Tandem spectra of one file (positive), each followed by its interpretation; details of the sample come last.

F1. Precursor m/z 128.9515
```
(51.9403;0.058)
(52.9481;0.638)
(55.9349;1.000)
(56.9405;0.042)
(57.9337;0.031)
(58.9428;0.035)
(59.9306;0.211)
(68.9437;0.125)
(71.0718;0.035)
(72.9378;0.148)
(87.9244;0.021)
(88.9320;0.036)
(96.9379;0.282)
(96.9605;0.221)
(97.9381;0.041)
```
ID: Likely inorganic or metal-containing ion.

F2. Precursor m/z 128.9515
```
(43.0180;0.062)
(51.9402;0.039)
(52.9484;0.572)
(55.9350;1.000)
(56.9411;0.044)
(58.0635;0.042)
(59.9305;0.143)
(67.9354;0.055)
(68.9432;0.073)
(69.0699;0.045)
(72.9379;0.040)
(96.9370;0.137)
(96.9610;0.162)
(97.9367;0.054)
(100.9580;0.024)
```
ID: Likely inorganic or metal-containing ion.

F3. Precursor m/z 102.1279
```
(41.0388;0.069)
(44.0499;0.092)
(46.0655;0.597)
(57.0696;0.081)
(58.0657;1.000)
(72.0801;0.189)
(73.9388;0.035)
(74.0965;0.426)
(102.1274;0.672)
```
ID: [M+H]+ of C6H15N, probably Triethylamine, CCN(CC)CC. Class: Organonitrogen compounds.
Annotated peaks: 102.1274 = precursor; 74.0965 = C4H12N+ (loss of C2H4); 72.0801 = C4H10N+ (loss of C2H6); 58.0657 = C3H8N+ (loss of C3H8); 57.0696 = C4H9+ (loss of C2H7N); 46.0655 = C2H8N+ (loss of C4H8); 44.0499 = C2H6N+ (loss of C4H10); 41.0388 = C3H5+ (loss of C3H11N)
Possible structures for C6H15N [M+H]+ (probability): Triethylamine, CCN(CC)CC: 80%; none of these: 20%

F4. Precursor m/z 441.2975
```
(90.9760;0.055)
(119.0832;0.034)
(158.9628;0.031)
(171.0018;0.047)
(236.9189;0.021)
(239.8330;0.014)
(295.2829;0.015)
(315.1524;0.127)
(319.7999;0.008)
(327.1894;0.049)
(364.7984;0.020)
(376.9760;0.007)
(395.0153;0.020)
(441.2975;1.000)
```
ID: Best ion formula, uncertain: C26H42NaO4+. This spectrum alone may not be enough to confirm it.

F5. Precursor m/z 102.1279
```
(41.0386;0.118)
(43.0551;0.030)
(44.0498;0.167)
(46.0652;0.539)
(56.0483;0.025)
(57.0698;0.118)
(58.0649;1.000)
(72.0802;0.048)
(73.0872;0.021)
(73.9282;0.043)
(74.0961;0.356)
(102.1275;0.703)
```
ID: [M+H]+ of C6H15N, probably Triethylamine, CCN(CC)CC.
Annotated peaks: 102.1275 = precursor; 74.0961 = C4H12N+ (loss of C2H4); 72.0802 = C4H10N+ (loss of C2H6); 58.0649 = C3H8N+ (loss of C3H8); 57.0698 = C4H9+ (loss of C2H7N); 46.0652 = C2H8N+ (loss of C4H8); 44.0498 = C2H6N+ (loss of C4H10); 41.0386 = C3H5+ (loss of C3H11N)
Possible structures for C6H15N [M+H]+ (probability): Triethylamine, CCN(CC)CC: 80%; none of these: 20%

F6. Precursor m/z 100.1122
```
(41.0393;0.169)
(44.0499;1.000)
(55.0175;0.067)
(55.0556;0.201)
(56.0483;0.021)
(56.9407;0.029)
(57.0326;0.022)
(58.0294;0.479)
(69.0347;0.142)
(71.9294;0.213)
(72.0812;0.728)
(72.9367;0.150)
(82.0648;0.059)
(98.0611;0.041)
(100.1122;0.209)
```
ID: Best ion formula, uncertain: C6H14N+. This spectrum alone may not be enough to confirm it.
Annotated peaks: 100.1122 = precursor; 72.0812 = C4H10N+ (loss of C2H4); 44.0499 = C2H6N+ (loss of C4H8); 41.0393 = C3H5+ (loss of C3H9N)
Possible structures for C6H13N [M+H]+ (probability): CC1CCCCN1: 9%; Cyclohexylamine, NC1CCCCC1: 5%; none of these: 86%

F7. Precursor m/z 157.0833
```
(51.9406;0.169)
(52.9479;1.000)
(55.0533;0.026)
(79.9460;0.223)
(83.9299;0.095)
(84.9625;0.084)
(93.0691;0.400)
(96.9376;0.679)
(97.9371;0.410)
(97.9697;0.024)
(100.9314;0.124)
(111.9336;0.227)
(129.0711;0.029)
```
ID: Likely inorganic or metal-containing ion. A better scan would help confirm this.

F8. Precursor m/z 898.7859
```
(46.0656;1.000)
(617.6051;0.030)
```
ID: Best ion formula, uncertain: C57H104NO6+. Class: Glycerolipids.

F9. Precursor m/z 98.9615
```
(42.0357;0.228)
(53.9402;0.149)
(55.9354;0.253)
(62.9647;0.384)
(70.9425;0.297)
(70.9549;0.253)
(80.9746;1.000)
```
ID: Likely inorganic or metal-containing ion.

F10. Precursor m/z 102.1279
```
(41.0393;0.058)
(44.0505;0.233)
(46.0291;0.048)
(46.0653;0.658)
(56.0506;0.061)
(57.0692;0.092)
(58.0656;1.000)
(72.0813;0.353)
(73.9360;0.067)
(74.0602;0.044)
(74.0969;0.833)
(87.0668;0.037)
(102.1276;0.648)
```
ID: [M+H]+ of C6H15N, probably Triethylamine, CCN(CC)CC. Class: Organonitrogen compounds.
Annotated peaks: 102.1276 = precursor; 74.0969 = C4H12N+ (loss of C2H4); 72.0813 = C4H10N+ (loss of C2H6); 58.0656 = C3H8N+ (loss of C3H8); 57.0692 = C4H9+ (loss of C2H7N); 46.0653 = C2H8N+ (loss of C4H8); 41.0393 = C3H5+ (loss of C3H11N)
Possible structures for C6H15N [M+H]+ (probability): Triethylamine, CCN(CC)CC: 80%; none of these: 20%

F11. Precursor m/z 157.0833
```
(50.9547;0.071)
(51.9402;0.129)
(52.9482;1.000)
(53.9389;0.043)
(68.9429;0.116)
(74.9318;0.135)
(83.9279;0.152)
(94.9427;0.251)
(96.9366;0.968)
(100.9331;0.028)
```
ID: Likely inorganic or metal-containing ion.

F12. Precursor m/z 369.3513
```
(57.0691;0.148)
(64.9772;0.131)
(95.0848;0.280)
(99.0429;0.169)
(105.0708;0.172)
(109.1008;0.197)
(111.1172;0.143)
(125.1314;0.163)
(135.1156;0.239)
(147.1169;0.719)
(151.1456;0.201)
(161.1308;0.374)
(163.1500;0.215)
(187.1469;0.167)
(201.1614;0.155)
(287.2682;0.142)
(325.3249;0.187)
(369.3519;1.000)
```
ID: Composition C27H45+; not identified further.

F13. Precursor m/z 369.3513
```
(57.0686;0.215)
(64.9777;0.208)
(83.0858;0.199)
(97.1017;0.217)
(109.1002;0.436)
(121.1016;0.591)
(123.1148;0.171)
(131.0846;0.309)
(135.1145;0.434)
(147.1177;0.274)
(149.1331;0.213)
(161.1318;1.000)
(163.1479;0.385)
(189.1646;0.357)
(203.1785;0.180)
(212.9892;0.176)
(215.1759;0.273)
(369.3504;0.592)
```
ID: [M+H-H2O]+ of C27H46O; a weak lead is Cholesterol, CC(C)CCCC(C)C1CCC2C3CC=C4CC(O)CCC4(C)C3CCC12C or something close to it. Class: Steroids and steroid derivatives.
Annotated peaks: 369.3504 = precursor; 203.1785 = C15H23+; 163.1479 = C12H19+; 161.1318 = C12H17+; 149.1331 = C11H17+; 131.0846 = C10H11+; 121.1016 = C9H13+; 109.1002 = C8H13+; 97.1017 = C7H13+; 83.0858 = C6H11+
Possible structures (probability): Cholesterol, CC(C)CCCC(C)C1CCC2C3CC=C4CC(O)CCC4(C)C3CCC12C as [M+H-H2O]+: 20%; 9,10-seco-5,7,10(19)-cholestatriene, C=C1CCCCC1=CC=C1CCCC2(C)C1CCC2C(C)CCCC(C)C as [M+H]+: 10%; 5alpha-cholest-7-en-3beta-ol, CC(C)CCCC(C)C1CCC2C3=CCC4CC(O)CCC4(C)C3CCC21C as [M+H-H2O]+: 10%; CC(C)=CCCC(C)C1CCC2C3CC=C4CCCCC4(C)C3CCC12C as [M+H]+: 9%; none of these: 51%

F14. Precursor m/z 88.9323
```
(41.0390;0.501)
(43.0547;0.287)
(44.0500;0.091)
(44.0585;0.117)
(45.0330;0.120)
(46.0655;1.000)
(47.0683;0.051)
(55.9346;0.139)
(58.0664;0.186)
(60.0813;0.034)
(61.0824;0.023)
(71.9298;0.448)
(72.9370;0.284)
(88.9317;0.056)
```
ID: Likely iron adduct ion: FeHO2+.

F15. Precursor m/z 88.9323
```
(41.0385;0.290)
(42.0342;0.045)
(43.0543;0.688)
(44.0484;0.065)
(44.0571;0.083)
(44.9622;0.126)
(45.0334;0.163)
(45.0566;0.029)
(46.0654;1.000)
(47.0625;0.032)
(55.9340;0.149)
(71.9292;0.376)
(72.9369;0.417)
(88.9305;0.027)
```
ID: Likely iron adduct ion: FeHO2+.

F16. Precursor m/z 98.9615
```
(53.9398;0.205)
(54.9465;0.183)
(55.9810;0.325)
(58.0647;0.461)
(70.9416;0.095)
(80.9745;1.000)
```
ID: Likely inorganic or metal-containing ion.

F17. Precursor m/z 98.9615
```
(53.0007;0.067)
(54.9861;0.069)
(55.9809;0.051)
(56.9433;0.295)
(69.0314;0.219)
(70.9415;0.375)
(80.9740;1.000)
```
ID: Likely inorganic or metal-containing ion.

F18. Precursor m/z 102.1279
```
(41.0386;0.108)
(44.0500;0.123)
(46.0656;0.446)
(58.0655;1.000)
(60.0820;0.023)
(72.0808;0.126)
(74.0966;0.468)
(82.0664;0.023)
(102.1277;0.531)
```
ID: [M+H]+ of C6H15N, probably Triethylamine, CCN(CC)CC. Class: Organonitrogen compounds.
Annotated peaks: 102.1277 = precursor; 74.0966 = C4H12N+ (loss of C2H4); 72.0808 = C4H10N+ (loss of C2H6); 58.0655 = C3H8N+ (loss of C3H8); 46.0656 = C2H8N+ (loss of C4H8); 44.0500 = C2H6N+ (loss of C4H10); 41.0386 = C3H5+ (loss of C3H11N)
Possible structures for C6H15N [M+H]+ (probability): Triethylamine, CCN(CC)CC: 80%; none of these: 20%

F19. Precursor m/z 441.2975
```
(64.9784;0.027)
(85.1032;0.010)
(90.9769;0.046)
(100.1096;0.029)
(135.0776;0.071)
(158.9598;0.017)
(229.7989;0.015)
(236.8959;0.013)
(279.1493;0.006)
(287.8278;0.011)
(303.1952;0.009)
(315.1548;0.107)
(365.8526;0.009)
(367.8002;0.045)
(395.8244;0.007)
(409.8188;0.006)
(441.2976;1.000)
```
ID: C26H42NaO4+; most likely C26H42O4 as [M+Na]+. No structure assigned.

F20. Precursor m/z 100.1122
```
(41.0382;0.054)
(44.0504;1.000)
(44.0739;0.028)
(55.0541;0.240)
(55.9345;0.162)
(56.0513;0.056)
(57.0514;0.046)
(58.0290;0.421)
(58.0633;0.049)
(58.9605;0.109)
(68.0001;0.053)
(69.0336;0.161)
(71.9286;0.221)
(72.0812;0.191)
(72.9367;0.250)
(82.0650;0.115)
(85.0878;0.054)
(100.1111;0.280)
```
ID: Best ion formula, uncertain: C6H14N+. This spectrum alone may not be enough to confirm it.

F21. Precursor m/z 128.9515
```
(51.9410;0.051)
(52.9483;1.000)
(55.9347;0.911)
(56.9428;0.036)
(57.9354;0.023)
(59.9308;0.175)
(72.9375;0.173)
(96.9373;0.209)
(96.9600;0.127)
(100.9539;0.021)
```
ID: Likely inorganic or metal-containing ion.

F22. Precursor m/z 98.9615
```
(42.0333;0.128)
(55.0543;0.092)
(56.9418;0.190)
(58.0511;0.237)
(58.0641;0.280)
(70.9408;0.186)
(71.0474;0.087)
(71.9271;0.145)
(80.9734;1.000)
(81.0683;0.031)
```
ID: Not annotated.

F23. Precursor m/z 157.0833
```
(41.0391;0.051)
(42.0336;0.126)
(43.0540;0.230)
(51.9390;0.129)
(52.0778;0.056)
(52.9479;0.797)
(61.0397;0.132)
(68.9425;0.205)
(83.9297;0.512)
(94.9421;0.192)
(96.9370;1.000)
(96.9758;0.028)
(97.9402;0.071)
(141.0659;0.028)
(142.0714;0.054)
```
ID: Likely inorganic or metal-containing ion.

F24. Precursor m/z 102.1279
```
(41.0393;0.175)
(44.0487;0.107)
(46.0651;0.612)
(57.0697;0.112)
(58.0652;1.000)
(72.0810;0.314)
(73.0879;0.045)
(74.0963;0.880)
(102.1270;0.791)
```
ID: [M+H]+ of C6H15N, probably Triethylamine, CCN(CC)CC. Class: Organonitrogen compounds.
Annotated peaks: 102.1270 = precursor; 74.0963 = C4H12N+ (loss of C2H4); 72.0810 = C4H10N+ (loss of C2H6); 58.0652 = C3H8N+ (loss of C3H8); 57.0697 = C4H9+ (loss of C2H7N); 46.0651 = C2H8N+ (loss of C4H8); 44.0487 = C2H6N+ (loss of C4H10); 41.0393 = C3H5+ (loss of C3H11N)
Possible structures for C6H15N [M+H]+ (probability): Triethylamine, CCN(CC)CC: 80%; none of these: 20%

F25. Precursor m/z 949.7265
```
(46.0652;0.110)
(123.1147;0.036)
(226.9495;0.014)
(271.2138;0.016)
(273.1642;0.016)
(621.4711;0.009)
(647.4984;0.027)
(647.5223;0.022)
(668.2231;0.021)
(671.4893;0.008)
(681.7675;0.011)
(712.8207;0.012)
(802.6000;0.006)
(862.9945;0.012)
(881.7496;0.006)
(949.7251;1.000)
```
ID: Best ion formula, uncertain: C61H98NaO6+.

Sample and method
Organism: Homo sapiens
Instrument: 6545 Q-TOF LC/MS
Dataset: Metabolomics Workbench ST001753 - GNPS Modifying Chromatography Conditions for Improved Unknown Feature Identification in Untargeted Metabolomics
